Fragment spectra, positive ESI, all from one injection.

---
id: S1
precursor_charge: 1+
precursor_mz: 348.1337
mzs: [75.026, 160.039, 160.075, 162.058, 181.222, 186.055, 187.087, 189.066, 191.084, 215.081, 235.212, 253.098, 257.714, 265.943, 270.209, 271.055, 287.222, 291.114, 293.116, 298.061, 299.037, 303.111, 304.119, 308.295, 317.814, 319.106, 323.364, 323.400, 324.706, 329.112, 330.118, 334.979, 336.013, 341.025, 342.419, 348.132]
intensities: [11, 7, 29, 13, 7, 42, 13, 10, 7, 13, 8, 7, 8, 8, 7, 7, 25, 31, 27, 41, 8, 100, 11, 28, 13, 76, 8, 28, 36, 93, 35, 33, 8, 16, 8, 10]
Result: Likely formula C20H17N3O3 ([M+H]+, ion C20H18N3O3+). Some main peaks are unassigned, so the spectrum may be mixed. tR 6.1 min.

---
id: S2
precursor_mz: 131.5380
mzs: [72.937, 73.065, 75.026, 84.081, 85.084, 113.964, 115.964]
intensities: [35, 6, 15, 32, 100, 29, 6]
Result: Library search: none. No confident formula. tR 6.4 min.

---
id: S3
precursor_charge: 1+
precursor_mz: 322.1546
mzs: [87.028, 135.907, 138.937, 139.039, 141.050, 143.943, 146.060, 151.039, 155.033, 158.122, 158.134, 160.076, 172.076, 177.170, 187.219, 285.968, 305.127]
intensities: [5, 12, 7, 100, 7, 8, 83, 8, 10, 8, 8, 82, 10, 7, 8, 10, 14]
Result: Tentative composition C19H20N3O2+. (p = 0.70). tR 6.2 min.
Peak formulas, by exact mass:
- 146.060 = C9H8NO+
- 160.076 = C10H10NO+
- 172.076 = C11H10NO+
- 305.127 = C19H17N2O2+ (loss of NH3)

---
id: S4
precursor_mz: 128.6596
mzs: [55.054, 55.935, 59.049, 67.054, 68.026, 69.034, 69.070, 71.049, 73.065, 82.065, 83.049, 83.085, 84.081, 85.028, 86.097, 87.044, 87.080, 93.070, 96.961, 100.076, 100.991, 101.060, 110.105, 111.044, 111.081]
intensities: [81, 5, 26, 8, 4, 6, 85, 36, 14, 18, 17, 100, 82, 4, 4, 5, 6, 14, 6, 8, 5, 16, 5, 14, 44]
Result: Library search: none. No confident formula. tR 6.2 min.

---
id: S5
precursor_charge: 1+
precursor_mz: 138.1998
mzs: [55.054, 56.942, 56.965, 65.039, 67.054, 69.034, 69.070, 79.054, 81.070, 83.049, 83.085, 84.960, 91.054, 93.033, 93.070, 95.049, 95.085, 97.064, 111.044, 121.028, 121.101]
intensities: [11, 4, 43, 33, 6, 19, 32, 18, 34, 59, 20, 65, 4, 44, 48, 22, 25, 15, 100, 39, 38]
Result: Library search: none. No confident formula. tR 6.3 min.

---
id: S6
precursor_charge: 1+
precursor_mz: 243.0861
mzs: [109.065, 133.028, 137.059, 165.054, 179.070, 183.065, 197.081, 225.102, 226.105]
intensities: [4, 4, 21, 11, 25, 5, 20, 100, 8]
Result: Tentative composition C11H15O6+. tR 6.2 min.

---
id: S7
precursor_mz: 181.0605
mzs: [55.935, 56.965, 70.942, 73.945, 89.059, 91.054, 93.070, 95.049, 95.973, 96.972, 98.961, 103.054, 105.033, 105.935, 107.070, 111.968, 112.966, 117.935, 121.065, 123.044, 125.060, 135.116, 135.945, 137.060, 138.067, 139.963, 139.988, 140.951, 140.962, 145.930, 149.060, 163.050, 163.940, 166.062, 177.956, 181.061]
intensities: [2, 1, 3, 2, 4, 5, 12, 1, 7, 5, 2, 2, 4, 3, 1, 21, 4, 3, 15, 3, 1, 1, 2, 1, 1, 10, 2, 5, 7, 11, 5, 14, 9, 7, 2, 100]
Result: Tentative composition C8H9N2O3+. tR 6.4 min.

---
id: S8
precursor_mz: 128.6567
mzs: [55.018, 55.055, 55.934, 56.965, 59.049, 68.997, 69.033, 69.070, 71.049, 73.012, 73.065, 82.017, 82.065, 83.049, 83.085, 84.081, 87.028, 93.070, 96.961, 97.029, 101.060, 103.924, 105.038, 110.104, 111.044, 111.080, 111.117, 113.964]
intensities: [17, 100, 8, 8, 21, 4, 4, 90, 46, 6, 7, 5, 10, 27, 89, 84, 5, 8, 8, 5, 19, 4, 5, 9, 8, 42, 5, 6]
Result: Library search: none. No confident formula. tR 6.4 min.

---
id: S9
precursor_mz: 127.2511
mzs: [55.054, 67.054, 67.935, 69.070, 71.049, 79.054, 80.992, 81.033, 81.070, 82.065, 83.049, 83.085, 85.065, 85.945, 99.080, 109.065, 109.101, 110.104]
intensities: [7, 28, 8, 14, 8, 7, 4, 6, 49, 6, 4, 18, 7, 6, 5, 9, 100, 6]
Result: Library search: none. No confident formula. tR 6.1 min.

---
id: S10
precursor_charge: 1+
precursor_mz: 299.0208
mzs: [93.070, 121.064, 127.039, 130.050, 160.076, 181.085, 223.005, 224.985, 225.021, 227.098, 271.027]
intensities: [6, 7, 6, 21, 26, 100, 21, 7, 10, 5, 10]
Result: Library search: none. No confident formula. Mass differences fit C2H2O3 to 225.021. By mass alone: 93.070 C7H9+. tR 6.2 min.

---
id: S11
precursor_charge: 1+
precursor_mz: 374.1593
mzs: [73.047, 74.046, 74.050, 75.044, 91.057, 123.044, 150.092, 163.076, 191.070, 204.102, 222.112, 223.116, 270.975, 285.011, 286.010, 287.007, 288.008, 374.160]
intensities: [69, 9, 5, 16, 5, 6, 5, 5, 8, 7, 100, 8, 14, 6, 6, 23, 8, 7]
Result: Likely formula C20H23NO6 ([M+H]+, ion C20H24NO6+). (p = 0.89). tR 6.2 min.
Peak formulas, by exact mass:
- 75.044 = C3H7O2+
- 123.044 = C7H7O2+
- 150.092 = C9H12NO+
- 163.076 = C10H11O2+
- 191.070 = C11H11O3+
- 204.102 = C12H14NO2+
- 222.112 = C12H16NO3+
- 374.160 = precursor

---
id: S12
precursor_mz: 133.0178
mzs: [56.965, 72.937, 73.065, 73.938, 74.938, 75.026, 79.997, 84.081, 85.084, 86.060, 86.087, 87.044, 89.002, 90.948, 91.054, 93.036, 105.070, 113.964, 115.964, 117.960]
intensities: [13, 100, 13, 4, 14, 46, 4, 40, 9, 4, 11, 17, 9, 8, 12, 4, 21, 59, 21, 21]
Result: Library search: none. No confident formula. By mass alone: 87.044 C4H7O2+. tR 6.2 min.

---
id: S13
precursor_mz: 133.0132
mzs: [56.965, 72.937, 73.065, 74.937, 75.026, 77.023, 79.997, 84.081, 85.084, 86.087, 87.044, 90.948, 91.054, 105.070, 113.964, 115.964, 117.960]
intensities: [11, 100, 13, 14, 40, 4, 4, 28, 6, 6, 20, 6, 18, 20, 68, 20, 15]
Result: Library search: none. No confident formula. tR 6.2 min.

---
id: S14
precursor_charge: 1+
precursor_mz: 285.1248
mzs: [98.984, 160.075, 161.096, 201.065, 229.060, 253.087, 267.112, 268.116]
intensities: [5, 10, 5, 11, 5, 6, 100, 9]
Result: Likely formula C16H16N2O3 ([M+H]+, ion C16H17N2O3+). (p = 0.81). tR 6.1 min.
Peak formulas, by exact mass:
- 160.075 = C10H10NO+
- 161.096 = C11H13O+
- 201.065 = C11H9N2O2+ (loss of C5H8O)
- 229.060 = C12H9N2O3+ (loss of C4H8)
- 267.112 = C16H15N2O2+ (loss of H2O)

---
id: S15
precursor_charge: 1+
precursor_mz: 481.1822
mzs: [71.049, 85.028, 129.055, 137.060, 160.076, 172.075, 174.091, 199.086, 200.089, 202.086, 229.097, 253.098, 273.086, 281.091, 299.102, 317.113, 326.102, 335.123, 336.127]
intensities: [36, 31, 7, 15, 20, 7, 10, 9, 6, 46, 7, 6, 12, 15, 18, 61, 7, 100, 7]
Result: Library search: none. No confident formula. Mass differences fit C6H10O4 to 335.123. By mass alone: 137.060 C8H9O2+, 129.055 C6H9O3+, 85.028 C4H5O2+, 71.049 C4H7O+. tR 6.2 min.

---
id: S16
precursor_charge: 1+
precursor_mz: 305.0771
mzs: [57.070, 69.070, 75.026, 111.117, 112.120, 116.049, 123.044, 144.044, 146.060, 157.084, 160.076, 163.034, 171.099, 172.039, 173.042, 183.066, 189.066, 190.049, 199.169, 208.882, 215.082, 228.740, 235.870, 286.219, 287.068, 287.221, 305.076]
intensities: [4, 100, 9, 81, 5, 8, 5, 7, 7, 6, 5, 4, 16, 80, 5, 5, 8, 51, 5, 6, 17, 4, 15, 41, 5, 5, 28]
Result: Tentative composition C14H13N2O6+. This spectrum alone may not be enough to confirm it. tR 6.3 min.

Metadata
The study covers: Aspergillaceae sp., Meruliaceae sp.
MS platform: Q Exactive Plus
Study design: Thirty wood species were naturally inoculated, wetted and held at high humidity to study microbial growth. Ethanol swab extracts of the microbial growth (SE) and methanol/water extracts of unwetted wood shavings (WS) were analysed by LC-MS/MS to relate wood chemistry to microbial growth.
Extract: 50/50 methanol/water
Material: unwetted wood shavings
Dataset: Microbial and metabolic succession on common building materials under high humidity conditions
